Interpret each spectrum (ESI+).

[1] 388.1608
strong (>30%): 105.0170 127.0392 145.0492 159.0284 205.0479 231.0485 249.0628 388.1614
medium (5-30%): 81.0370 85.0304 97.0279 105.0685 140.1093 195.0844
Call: Best ion formula, uncertain: C17H26NO9+. tR 156 s.
Peak formulas, by exact mass: 97.0279: C5H5O2+; 105.0170: C3H5O4+; 105.0685: C8H9+; 127.0392: C6H7O3+; 145.0492: C6H9O4+; 159.0284: C6H7O5+; 195.0844: C7H15O6+ loss of C10H11NO3; 205.0479: C11H9O4+ loss of C6H17NO5; 231.0485: C9H11O7+ loss of C8H15NO2; 388.1614: precursor

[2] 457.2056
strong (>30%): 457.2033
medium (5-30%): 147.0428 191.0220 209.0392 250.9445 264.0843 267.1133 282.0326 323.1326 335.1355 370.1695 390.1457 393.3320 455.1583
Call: Best ion formula, uncertain: C22H33O10+. This ion alone may not settle the call. tR 158 s.

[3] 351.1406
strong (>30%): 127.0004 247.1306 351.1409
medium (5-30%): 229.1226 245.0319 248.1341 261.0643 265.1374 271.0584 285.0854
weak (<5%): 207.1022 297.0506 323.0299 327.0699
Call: Likely formula C16H24O7 ([M+Na]+, ion C16H24NaO7+). tR 158 s.
Peak formulas, by exact mass: 127.0004: C3H4NaO4+; 207.1022: C12H15O3+ loss of C4H9NaO4; 229.1226: C15H17O2+ loss of CH7NaO5; 351.1409: precursor

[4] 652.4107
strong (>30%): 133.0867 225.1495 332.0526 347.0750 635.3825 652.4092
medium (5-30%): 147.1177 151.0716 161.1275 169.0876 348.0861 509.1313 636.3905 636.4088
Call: Best ion formula, uncertain: C28H62NO15+. This scan alone may not settle the call. tR 159 s.

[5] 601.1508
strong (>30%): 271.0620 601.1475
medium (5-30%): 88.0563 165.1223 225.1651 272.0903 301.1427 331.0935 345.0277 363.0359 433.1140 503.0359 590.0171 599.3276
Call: Best ion formula, uncertain: C27H30NaO14+. tR 160 s.

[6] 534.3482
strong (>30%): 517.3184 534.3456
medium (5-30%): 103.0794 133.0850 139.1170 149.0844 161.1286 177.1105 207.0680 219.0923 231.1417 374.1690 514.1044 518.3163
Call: Best ion formula, uncertain: C23H52NO12+. This scan alone may not settle the call. tR 161 s.

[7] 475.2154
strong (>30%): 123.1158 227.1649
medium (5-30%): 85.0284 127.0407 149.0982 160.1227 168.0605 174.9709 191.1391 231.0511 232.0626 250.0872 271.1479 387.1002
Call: Ion formula C22H35O11+; adduct and structure open. This scan alone may not settle the call. Much of the strong signal is not assigned to this ion. tR 162 s.

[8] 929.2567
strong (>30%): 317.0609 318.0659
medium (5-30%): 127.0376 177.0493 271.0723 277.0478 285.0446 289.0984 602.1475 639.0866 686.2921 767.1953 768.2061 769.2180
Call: Best ion formula, uncertain: C40H49O25+. tR 162 s.
Peak formulas, by exact mass: 127.0376: C6H7O3+; 271.0723: C19H11O2+; 277.0478: C17H9O4+; 285.0446: C8H13O11+; 289.0984: C23H13+; 767.1953: C34H39O20+ loss of C6H10O5

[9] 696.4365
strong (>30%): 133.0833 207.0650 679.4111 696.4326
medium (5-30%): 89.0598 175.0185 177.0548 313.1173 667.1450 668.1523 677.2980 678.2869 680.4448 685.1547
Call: Ion formula C30H66NO16+; adduct and structure open. This scan alone may not settle the call. tR 165 s.

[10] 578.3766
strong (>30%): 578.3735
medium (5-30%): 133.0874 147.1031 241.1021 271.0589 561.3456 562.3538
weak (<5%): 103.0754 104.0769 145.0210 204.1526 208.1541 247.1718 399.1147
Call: Ion formula C25H56NO13+; adduct and structure open. Class: Organooxygen compounds. This scan alone may not settle the call. tR 168 s.
Peak formulas, by exact mass: 103.0754: C5H11O2+; 208.1541: C9H22NO4+; 241.1021: C19H13+; 561.3456: C25H53O13+ loss of NH3; 578.3735: precursor

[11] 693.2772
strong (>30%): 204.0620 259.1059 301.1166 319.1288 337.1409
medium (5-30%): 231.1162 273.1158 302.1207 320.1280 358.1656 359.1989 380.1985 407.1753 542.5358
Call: Best ion formula, uncertain: C35H41N4O11+. This scan alone may not settle the call. tR 172 s.
Peak formulas, by exact mass: 231.1162: C18H15+; 259.1059: C14H15N2O3+; 301.1166: C16H17N2O4+; 358.1656: C20H24NO5+

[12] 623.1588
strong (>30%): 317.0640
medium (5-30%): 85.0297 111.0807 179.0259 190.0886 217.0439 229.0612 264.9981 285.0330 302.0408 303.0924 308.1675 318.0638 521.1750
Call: Best ion formula, uncertain: C28H31O16+. tR 174 s.
Peak formulas, by exact mass: 111.0807: C7H11O+; 303.0924: C9H19O11+; 317.0640: C16H13O7+

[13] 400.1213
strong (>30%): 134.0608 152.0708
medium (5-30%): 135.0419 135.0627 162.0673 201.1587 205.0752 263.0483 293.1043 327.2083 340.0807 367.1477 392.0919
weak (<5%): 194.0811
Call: Likely formula C17H21NO10 ([M+H]+, ion C17H22NO10+). This scan alone may not settle the call. tR 174 s.
Peak formulas, by exact mass: 134.0608: C8H8NO+; 152.0708: C8H10NO2+; 194.0811: C10H12NO3+
Structure candidates for C17H21NO10 [M+H]+, most likely first: CNc1ccccc1C(=O)OC1OC(COC(=O)CC(=O)O)C(O)C(O)C1O (in silico), p=12%; other, p=88%

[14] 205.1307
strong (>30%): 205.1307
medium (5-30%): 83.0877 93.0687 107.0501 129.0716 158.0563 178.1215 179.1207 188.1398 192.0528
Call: Ion formula C10H18N2NaO+; adduct and structure open. This scan alone may not settle the call. tR 176 s.

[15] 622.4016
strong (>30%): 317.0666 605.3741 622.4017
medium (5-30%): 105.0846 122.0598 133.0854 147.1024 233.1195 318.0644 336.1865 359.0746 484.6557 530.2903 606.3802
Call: Best ion formula, uncertain: C27H60NO14+. This scan alone may not settle the call. tR 176 s.

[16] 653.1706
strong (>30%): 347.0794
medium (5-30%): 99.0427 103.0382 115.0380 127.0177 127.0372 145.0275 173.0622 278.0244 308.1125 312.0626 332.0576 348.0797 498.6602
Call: Best ion formula, uncertain: C29H33O17+. tR 178 s.
Peak formulas, by exact mass: 99.0427: C5H7O2+; 103.0382: C4H7O3+; 115.0380: C5H7O3+; 127.0372: C6H7O3+; 145.0275: C9H5O2+; 347.0794: C10H19O13+
Structure candidates for C29H32O17 [M+H]+, most likely first: COc1cc(-c2oc3c(OC)c(O)cc(O)c3c(=O)c2OC2OC(COC(=O)CC(C)(O)CC(=O)O)C(O)C(O)C2O)ccc1O, p=15%; other, p=85%

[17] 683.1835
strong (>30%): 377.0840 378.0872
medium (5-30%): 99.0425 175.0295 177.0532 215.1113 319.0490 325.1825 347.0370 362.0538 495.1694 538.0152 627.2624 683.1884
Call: Best ion formula, uncertain: C30H35O18+. tR 178 s.
Peak formulas, by exact mass: 99.0425: C5H7O2+; 177.0532: C10H9O3+; 319.0490: C8H15O13+; 347.0370: C16H11O9+; 377.0840: C18H17O9+

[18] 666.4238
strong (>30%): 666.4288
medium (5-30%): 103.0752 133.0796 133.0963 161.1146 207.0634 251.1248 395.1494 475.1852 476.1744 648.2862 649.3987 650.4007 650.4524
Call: Best ion formula, uncertain: C29H64NO15+. This scan alone may not settle the call. tR 182 s.

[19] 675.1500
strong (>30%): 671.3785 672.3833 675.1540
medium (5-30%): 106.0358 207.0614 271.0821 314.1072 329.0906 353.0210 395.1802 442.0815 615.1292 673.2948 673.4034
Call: Best ion formula, uncertain: C29H32NaO17+. This scan alone may not settle the call. tR 182 s.

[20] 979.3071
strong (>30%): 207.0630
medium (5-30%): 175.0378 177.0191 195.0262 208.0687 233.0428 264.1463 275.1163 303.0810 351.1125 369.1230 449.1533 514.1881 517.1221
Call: Best ion formula, uncertain: C45H55O24+. tR 182 s.
Peak formulas, by exact mass: 175.0378: C10H7O3+; 177.0191: C9H5O4+; 195.0262: C9H7O5+; 207.0630: C11H11O4+; 233.0428: C12H9O5+; 369.1230: C28H17O+; 449.1533: C33H21O2+

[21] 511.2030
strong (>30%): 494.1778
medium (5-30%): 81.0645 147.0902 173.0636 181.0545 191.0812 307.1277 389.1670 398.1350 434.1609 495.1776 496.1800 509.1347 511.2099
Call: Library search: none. Formula candidates: C25H33F2N2O5S+ (87% of fragment height); C28H32FN2O4S+ (87% of fragment height). Losses from the precursor: NH3 to 494.1778. tR 183 s.

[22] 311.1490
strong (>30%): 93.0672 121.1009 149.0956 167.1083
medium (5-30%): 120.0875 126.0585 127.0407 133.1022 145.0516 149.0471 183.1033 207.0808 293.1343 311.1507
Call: Likely formula C16H22O6 ([M+H]+, ion C16H23O6+). tR 187 s.

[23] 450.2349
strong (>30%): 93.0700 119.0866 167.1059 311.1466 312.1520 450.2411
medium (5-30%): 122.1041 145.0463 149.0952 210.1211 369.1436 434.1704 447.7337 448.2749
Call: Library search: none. Formula: undetermined. Fragments with one fitting formula: 93.0700 C7H9+. tR 187 s.

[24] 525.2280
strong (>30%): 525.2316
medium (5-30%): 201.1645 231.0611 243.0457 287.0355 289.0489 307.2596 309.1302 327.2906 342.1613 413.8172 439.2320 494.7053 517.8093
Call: Best ion formula, uncertain: C24H38NaO11+. This scan alone may not settle the call. tR 191 s.

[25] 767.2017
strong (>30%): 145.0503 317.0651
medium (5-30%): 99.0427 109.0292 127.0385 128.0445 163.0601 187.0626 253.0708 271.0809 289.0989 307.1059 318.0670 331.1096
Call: Likely formula C34H38O20 ([M+H]+, ion C34H39O20+). tR 197 s.
Peak formulas, by exact mass: 99.0427: C5H7O2+; 109.0292: C6H5O2+; 127.0385: C6H7O3+; 145.0503: C6H9O4+; 163.0601: C6H11O5+; 253.0708: C12H13O6+; 271.0809: C12H15O7+; 289.0989: C23H13+; 317.0651: C16H13O7+; 331.1096: C25H15O+
Structure candidates for C34H38O20 [M+H]+, most likely first: COc1cc(-c2oc3cc(O)cc(O)c3c(=O)c2OC2OC(COC(=O)CC(C)(O)CC(=O)O)C(O)C(O)C2OC2OC(C)C(=O)C(O)C2O)ccc1O (in silico), p=11%; other, p=89%

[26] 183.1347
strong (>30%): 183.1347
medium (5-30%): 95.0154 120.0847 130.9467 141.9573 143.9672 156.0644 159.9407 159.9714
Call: Best ion formula, uncertain: C9H20NaO2+. This ion alone may not settle the call. tR 199 s.

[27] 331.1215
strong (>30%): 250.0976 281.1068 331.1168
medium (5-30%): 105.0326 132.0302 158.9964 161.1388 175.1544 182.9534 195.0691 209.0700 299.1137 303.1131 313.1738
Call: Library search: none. Formula: undetermined. Fragments with one fitting formula: 161.1388 C6H17N4O+. tR 203 s.

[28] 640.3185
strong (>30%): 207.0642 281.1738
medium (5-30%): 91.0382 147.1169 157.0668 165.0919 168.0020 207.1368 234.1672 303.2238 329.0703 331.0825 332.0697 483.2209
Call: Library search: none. Formula: undetermined. Fragments with one fitting formula: 147.1169 C11H15+, 91.0382 C3H7O3+. tR 204 s.

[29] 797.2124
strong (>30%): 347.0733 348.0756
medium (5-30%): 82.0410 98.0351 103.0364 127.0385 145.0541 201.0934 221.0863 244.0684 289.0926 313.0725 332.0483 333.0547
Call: Best ion formula, uncertain: C35H41O21+. tR 208 s.
Peak formulas, by exact mass: 127.0385: C6H7O3+; 289.0926: C12H17O8+; 347.0733: C17H15O8+

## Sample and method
Organism or sample type: Citrus sinensis
Instrument: maXis 4G
Material: leaf
Extract: ethanol (100%)
Project: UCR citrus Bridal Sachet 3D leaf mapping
